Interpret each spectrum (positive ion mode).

{"id": 1, "selected_ion_mz": 388.1949, "peakList": [[388.1940, 1.000, "C22H30NO3S+ precursor"], [178.0684, 0.882], [166.0675, 0.718], [190.0669, 0.668], [97.0116, 0.646, "C5H5S+"], [224.1085, 0.440], [356.1685, 0.403, "C21H26NO2S+ (CH4O lost)"], [153.0602, 0.379], [372.2007, 0.369], [374.2093, 0.364], [192.0862, 0.358], [180.0831, 0.353], [358.1815, 0.351, "C21H28NO2S+ (CH2O lost)"], [204.0851, 0.330, "C12H14NS+"], [152.0521, 0.313], [164.0522, 0.289, "C9H10NS+"], [338.1580, 0.289, "C21H24NOS+ (CH6O2 lost)"], [176.0522, 0.284, "C10H10NS+"], [286.1226, 0.278], [94.0638, 0.271], [112.0233, 0.271], [296.1323, 0.269, "C15H22NO3S+ (C7H8 lost)"], [206.0999, 0.263, "C12H16NS+"], [248.1134, 0.258], [356.2050, 0.256], [278.1210, 0.252, "C15H20NO2S+"], [107.0456, 0.250], [105.0702, 0.248, "C8H9+"]]}
Ion formula probably C22H30NO3S+. (p = 0.54). Observed at 432 s.

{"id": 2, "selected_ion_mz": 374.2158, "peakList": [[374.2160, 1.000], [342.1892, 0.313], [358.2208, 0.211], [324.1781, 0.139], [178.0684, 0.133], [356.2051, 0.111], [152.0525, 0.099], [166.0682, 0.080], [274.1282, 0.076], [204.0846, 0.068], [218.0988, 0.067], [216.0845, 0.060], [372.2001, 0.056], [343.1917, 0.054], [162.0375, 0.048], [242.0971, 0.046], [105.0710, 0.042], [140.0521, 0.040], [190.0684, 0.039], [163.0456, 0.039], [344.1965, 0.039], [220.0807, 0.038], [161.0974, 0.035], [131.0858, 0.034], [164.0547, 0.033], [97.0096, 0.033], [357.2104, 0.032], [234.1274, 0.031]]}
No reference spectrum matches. Formula candidates: C22H32NO2S+ (80% of fragment height). Precursor loses H2O to 356.2051, CH4O to 342.1892. Small ions: 131.0858 C10H11+. Observed at 449 s.

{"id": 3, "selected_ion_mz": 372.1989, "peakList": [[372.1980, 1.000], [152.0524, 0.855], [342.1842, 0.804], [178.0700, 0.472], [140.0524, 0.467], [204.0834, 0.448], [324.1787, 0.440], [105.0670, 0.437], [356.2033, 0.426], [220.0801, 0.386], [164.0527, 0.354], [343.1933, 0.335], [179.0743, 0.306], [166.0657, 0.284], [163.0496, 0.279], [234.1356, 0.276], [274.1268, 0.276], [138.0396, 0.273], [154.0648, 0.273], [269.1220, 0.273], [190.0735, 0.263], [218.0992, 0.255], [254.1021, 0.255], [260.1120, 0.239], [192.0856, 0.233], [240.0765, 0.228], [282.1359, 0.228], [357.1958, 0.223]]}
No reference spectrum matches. No confident formula. Observed at 473 s.

{"id": 4, "selected_ion_mz": 168.0485, "peakList": [[168.0481, 1.000], [126.0003, 0.225, "C5H4NOS+ (C3H6 lost)"], [99.0131, 0.168], [153.0239, 0.151, "C7H7NOS+•"], [127.0072, 0.138], [124.0881, 0.125], [124.0219, 0.102, "C6H6NS+ (C2H4O lost)"], [152.0190, 0.061], [166.0950, 0.057], [96.0786, 0.036]]}
C8H10NOS+; most likely C8H9NOS as [M+H]+. No structure assigned. (p = 0.74). Observed at 477 s.
Structure candidates for C8H9NOS [M+H]+, most likely first: 2-(2-methylcyclopropyl)-1,3-thiazole-5-carbaldehyde, CC1CC1c1ncc(C=O)s1, p=0.17 | 2-(2-methylcyclopropyl)-1,3-thiazole-4-carbaldehyde, CC1CC1c1nc(C=O)cs1, p=0.04 | 2-(cyclopropylmethyl)-1,3-thiazole-5-carbaldehyde, O=Cc1cnc(CC2CC2)s1, p=0.03 | other, p=0.76

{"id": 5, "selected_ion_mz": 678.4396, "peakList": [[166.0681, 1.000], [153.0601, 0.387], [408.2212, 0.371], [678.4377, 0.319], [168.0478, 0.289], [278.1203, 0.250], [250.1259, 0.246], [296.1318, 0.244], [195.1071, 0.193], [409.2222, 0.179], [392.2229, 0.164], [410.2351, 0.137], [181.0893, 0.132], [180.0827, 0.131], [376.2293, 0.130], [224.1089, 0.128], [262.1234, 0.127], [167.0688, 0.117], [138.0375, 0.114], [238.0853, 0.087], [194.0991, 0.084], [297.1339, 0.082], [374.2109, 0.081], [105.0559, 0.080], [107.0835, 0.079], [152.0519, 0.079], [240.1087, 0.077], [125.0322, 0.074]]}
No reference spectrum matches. No confident formula. Observed at 450 s.

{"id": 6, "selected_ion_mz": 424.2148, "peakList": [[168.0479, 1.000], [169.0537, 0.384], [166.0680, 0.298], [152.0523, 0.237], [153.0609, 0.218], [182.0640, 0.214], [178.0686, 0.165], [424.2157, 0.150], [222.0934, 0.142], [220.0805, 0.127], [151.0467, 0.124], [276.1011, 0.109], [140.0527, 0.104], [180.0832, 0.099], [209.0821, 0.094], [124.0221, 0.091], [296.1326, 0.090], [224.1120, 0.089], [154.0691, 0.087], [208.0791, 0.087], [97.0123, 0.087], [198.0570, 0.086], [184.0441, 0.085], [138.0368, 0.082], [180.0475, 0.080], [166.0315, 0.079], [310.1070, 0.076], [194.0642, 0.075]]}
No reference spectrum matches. Formula candidates: C22H34NO5S+ (92% of fragment height). Observed at 460 s.

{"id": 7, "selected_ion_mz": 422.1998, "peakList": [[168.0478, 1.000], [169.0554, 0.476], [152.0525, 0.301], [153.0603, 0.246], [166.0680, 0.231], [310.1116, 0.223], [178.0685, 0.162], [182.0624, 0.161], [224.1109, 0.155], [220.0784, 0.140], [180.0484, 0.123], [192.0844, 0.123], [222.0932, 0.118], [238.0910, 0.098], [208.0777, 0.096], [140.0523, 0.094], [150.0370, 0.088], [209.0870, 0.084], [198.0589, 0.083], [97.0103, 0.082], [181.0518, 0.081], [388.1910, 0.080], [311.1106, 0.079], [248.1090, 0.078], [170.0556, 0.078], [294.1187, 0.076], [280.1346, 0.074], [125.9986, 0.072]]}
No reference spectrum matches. Formula candidates: C22H32NO5S+ (100% of fragment height). Observed at 473 s.

{"id": 8, "selected_ion_mz": 408.2202, "peakList": [[166.0681, 1.000], [182.0639, 0.425, "C9H12NOS+"], [294.1145, 0.412, "C15H20NO3S+"], [296.1295, 0.384, "C15H22NO3S+"], [408.2201, 0.371, "C22H34NO4S+ precursor"], [224.1098, 0.353], [168.0476, 0.344], [406.2032, 0.333], [153.0598, 0.284], [152.0523, 0.229], [278.1201, 0.198, "C15H20NO2S+"], [169.0558, 0.194, "C8H11NOS+•"], [390.2104, 0.185, "C22H32NO3S+ (H2O lost)"], [280.1358, 0.178, "C15H22NO2S+"], [138.0365, 0.168], [392.2250, 0.151], [250.1257, 0.142, "C14H20NOS+"], [180.0828, 0.136], [194.0988, 0.132, "C11H16NS+"], [178.0675, 0.130], [167.0723, 0.128], [222.0951, 0.120, "C12H16NOS+"], [181.0899, 0.116, "C7H17O3S+"], [195.1061, 0.108, "C8H19O3S+"], [141.0575, 0.107, "C10H7N+•"], [310.1105, 0.105, "C15H20NO4S+ (C7H14 lost)"], [97.0103, 0.098, "C5H5S+"], [209.0866, 0.098]]}
Ion formula probably C22H34NO4S+. Another ion of the same compound would help confirm this. (p = 0.72). Observed at 446 s.

{"id": 9, "selected_ion_mz": 399.2146, "peakList": [[166.0689, 1.000], [168.0467, 0.319], [153.0606, 0.288], [182.0635, 0.268, "C9H12NOS+"], [224.1095, 0.266], [276.1052, 0.246], [296.1298, 0.216], [278.1218, 0.209, "C15H20NO2S+"], [280.1396, 0.181, "C12H26NO2S2+"], [152.0518, 0.177], [250.1258, 0.173, "C14H20NOS+"], [294.1168, 0.169], [169.0555, 0.162, "C8H11NOS+•"], [179.0767, 0.148, "C10H13NS+•"], [178.0692, 0.147], [181.0916, 0.138, "C10H15NS+•"], [192.0845, 0.134, "C11H14NS+"], [167.0729, 0.132], [248.1121, 0.128, "C11H22NOS2+"], [190.0714, 0.116, "C8H16NS2+"], [138.0367, 0.115], [180.0836, 0.115], [208.0798, 0.108], [195.1060, 0.106], [390.2130, 0.099], [154.0659, 0.096], [140.0518, 0.095], [358.1808, 0.094]]}
Ion formula probably C20H35N2O2S2+. (p = 0.56). Observed at 463 s.

{"id": 10, "selected_ion_mz": 392.2257, "peakList": [[392.2250, 1.000, "C22H34NO3S+ precursor"], [166.0683, 0.763], [178.0681, 0.641], [376.2306, 0.515], [390.2092, 0.472], [152.0526, 0.423], [374.2137, 0.396, "C22H32NO2S+ (H2O lost)"], [358.2195, 0.344], [153.0610, 0.267], [138.0368, 0.254], [97.0105, 0.223, "C5H5S+"], [179.0743, 0.182], [276.1407, 0.182, "C16H22NOS+"], [262.1271, 0.178, "C15H20NOS+"], [192.0838, 0.169, "C11H14NS+"], [224.1114, 0.167], [141.0599, 0.165], [280.1364, 0.161, "C15H22NO2S+"], [161.0965, 0.160, "C11H13O+"], [296.1337, 0.159], [117.0702, 0.154, "C9H9+"], [168.0477, 0.151], [180.0851, 0.151], [181.0907, 0.137, "C10H15NS+•"], [377.2340, 0.135], [342.1891, 0.133, "C21H28NOS+ (CH6O2 lost)"], [169.0547, 0.131, "C8H11NOS+•"], [250.1265, 0.131, "C14H20NOS+"]]}
Ion formula probably C22H34NO3S+. (p = 0.77). Observed at 466 s.

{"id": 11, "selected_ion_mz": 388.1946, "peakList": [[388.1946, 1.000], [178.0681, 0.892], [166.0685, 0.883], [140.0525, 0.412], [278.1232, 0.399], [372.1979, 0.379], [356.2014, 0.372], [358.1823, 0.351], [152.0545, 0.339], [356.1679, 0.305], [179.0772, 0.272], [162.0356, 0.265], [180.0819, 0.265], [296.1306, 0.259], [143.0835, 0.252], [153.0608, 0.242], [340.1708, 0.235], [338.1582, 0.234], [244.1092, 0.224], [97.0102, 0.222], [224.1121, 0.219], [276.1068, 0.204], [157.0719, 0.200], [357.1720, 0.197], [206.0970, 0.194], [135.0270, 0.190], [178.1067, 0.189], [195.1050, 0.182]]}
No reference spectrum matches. No confident formula. Precursor loses CH2O to 358.1823, CH4O to 356.1679. Observed at 435 s.

{"id": 12, "selected_ion_mz": 414.2069, "peakList": [[168.0481, 1.000], [166.0690, 0.726], [169.0547, 0.549, "C8H11NOS+•"], [296.1318, 0.482, "C15H22NO3S+"], [224.1123, 0.283], [250.1257, 0.218, "C14H20NOS+"], [310.1125, 0.205], [153.0591, 0.194], [152.0528, 0.144], [180.0849, 0.141], [140.0529, 0.131], [180.0466, 0.121, "C9H10NOS+"], [406.2003, 0.119], [138.0365, 0.116], [392.2263, 0.113], [192.0831, 0.111, "C11H14NS+"], [294.1171, 0.110, "C15H20NO3S+"], [178.0664, 0.110], [184.0427, 0.109, "C8H10NO2S+"], [278.1218, 0.108, "C15H20NO2S+"], [238.0905, 0.105, "C12H16NO2S+"], [139.0446, 0.093], [151.0435, 0.093], [206.0971, 0.090], [182.0642, 0.087, "C9H12NOS+"], [280.1373, 0.081, "C15H22NO2S+"], [119.0833, 0.079], [276.1051, 0.079, "C15H18NO2S+"]]}
Ion formula probably C22H33NNaO3S+. Another ion of the same compound would help confirm this. (p = 0.75). Observed at 433 s.

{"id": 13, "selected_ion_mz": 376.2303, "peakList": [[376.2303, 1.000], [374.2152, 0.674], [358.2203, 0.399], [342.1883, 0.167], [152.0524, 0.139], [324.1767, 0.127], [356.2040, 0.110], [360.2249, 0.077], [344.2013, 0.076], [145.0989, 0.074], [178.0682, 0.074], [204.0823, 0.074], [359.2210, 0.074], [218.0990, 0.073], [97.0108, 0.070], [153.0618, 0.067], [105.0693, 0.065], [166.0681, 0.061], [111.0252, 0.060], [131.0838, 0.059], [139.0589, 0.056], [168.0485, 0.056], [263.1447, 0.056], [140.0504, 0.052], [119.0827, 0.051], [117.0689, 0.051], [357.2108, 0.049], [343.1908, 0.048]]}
Ion formula probably C22H34NO2S+. May be an in-source fragment. Observed at 467 s.

{"id": 14, "selected_ion_mz": 414.2083, "peakList": [[168.0489, 1.000], [166.0683, 0.857], [169.0552, 0.475], [153.0613, 0.372], [296.1326, 0.321, "C15H22NO3S+"], [250.1250, 0.250], [152.0536, 0.241], [180.0838, 0.218], [224.1098, 0.207], [140.0522, 0.189], [294.1176, 0.180, "C15H20NO3S+"], [278.1217, 0.167, "C15H20NO2S+"], [310.1118, 0.158], [180.0463, 0.152, "C7H11NNaOS+"], [208.0783, 0.150], [414.2076, 0.144, "C22H33NNaO3S+ precursor"], [154.0667, 0.143], [280.1355, 0.141], [236.0732, 0.136, "C12H14NO2S+"], [151.0436, 0.136], [292.0995, 0.135], [222.0965, 0.127], [392.2238, 0.118], [167.0725, 0.115], [99.0135, 0.114], [195.1049, 0.113, "C8H19O3S+"], [238.0915, 0.110], [97.0100, 0.109, "C5H5S+"]]}
Ion formula probably C22H33NNaO3S+. Another ion of the same compound would help confirm this. (p = 0.74). Observed at 466 s.

{"id": 15, "selected_ion_mz": 376.2304, "peakList": [[376.2310, 1.000, "C22H34NO2S+ precursor"], [374.2141, 0.732], [358.2206, 0.345, "C22H32NOS+ (H2O lost)"], [152.0524, 0.165], [178.0694, 0.128], [342.1849, 0.126], [97.0109, 0.120, "C5H5S+"], [107.0478, 0.106], [272.1440, 0.104], [166.0692, 0.085], [324.1781, 0.081, "C21H26NS+ (CH8O2 lost)"], [131.0857, 0.079, "C10H11+"], [105.0707, 0.078, "C8H9+"], [153.0601, 0.074], [135.0260, 0.074, "C8H7S+"], [359.2194, 0.074], [168.0462, 0.072], [356.2031, 0.070], [140.0506, 0.069], [180.0852, 0.068], [344.2013, 0.067], [218.0999, 0.063, "C13H16NS+"], [143.0843, 0.063, "C11H11+"], [128.0637, 0.061], [129.0681, 0.061], [274.1615, 0.061, "C17H24NS+"], [139.0555, 0.056], [301.1382, 0.055]]}
Ion formula probably C22H34NO2S+. (p = 0.57). Observed at 473 s.

{"id": 16, "selected_ion_mz": 414.2076, "peakList": [[168.0478, 1.000], [166.0689, 0.558], [296.1320, 0.444, "C15H22NO3S+"], [169.0550, 0.432, "C8H11NOS+•"], [224.1103, 0.337], [153.0594, 0.238], [180.0842, 0.221], [310.1103, 0.180], [152.0515, 0.160], [280.1344, 0.159, "C13H23NNaO2S+"], [250.1251, 0.156], [140.0526, 0.131], [141.0630, 0.122], [392.2272, 0.114], [294.1175, 0.108, "C15H20NO3S+"], [138.0373, 0.100], [414.2081, 0.099, "C22H33NNaO3S+ precursor"], [195.1059, 0.094, "C8H19O3S+"], [126.0342, 0.092], [180.0466, 0.091, "C9H10NOS+"], [131.0833, 0.090], [178.0678, 0.089], [198.0600, 0.087], [170.0612, 0.084], [181.0920, 0.083], [278.1215, 0.082, "C15H20NO2S+"], [167.0743, 0.082], [222.0973, 0.078]]}
Ion formula probably C22H33NNaO3S+. Another ion of the same compound would help confirm this. (p = 0.75). Observed at 435 s.

{"id": 17, "selected_ion_mz": 406.2051, "peakList": [[166.0683, 1.000], [182.0634, 0.521, "C9H12NOS+"], [296.1326, 0.362, "C15H22NO3S+"], [153.0610, 0.338], [294.1157, 0.287, "C15H20NO3S+"], [250.1261, 0.267, "C14H20NOS+"], [152.0525, 0.260], [224.1105, 0.254], [178.0690, 0.221], [168.0478, 0.213], [140.0532, 0.209], [406.2038, 0.196, "C22H32NO4S+ precursor"], [278.1220, 0.161, "C15H20NO2S+"], [169.0553, 0.158, "C8H11NOS+•"], [154.0681, 0.155], [222.0954, 0.154, "C12H16NOS+"], [180.0848, 0.153], [280.1376, 0.151, "C15H22NO2S+"], [138.0366, 0.150], [208.0814, 0.142], [164.0536, 0.122, "C9H10NS+"], [295.1165, 0.112], [390.2078, 0.103], [194.0994, 0.101, "C11H16NS+"], [183.0682, 0.101], [181.0918, 0.099], [167.0737, 0.096], [292.1051, 0.091]]}
C22H32NO4S+; most likely C22H31NO4S as [M+H]+. No structure assigned. (p = 0.73). Observed at 454 s.

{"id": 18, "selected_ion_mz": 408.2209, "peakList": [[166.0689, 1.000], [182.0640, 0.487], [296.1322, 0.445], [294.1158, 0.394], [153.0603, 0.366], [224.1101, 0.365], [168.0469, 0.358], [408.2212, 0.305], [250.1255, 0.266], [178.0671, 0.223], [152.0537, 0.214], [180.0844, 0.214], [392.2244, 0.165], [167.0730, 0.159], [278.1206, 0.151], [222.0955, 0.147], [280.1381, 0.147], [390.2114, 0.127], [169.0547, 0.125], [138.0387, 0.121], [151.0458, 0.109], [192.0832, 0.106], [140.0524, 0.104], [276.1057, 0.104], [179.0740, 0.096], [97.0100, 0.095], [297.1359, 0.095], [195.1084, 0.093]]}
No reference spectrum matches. Formula candidates: C22H34NO4S+ (92% of fragment height). If right, neutral C22H33NO4S, [M+H]+. Under C22H34NO4S+: assigned ions: 390.2114 C22H32NO3S+, 296.1322 C15H22NO3S+, 294.1158 C15H20NO3S+, 280.1381 C15H22NO2S+, 278.1206 C15H20NO2S+, 276.1057 C15H18NO2S+, 250.1255 C14H20NOS+, 222.0955 C12H16NOS+, 192.0832 C11H14NS+, 182.0640 C9H12NOS+, 179.0740 C7H15O3S+, 97.0100 C5H5S+. Precursor loses H2O to 390.2114. Observed at 477 s.

{"id": 19, "selected_ion_mz": 392.2263, "peakList": [[392.2260, 1.000, "C22H34NO3S+ precursor"], [166.0693, 0.735], [224.1114, 0.387], [374.2170, 0.377, "C22H32NO2S+ (H2O lost)"], [376.2302, 0.374], [390.2086, 0.338], [178.0689, 0.333], [262.1243, 0.285, "C15H20NOS+"], [358.2200, 0.271], [153.0599, 0.240], [296.1325, 0.220, "C15H22NO3S+ (C7H12 lost)"], [138.0375, 0.201], [180.0833, 0.199], [278.1211, 0.175, "C15H20NO2S+"], [152.0535, 0.174], [140.0532, 0.167], [181.0936, 0.161], [276.1421, 0.160, "C16H22NOS+"], [167.0729, 0.153], [250.1274, 0.145, "C14H20NOS+"], [168.0486, 0.134], [119.0854, 0.116, "C9H11+"], [97.0105, 0.112, "C5H5S+"], [192.0836, 0.112, "C11H14NS+"], [124.0242, 0.110], [356.2060, 0.109, "C22H30NOS+ (2 H2O lost)"], [297.1345, 0.109], [280.1382, 0.103, "C15H22NO2S+"]]}
Ion formula probably C22H34NO3S+. (p = 0.77). Observed at 435 s.

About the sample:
Organism: Cyanobacteria
Mass spectrometer: maXis
Dataset: Cyanobacteria Plate 32 33 34
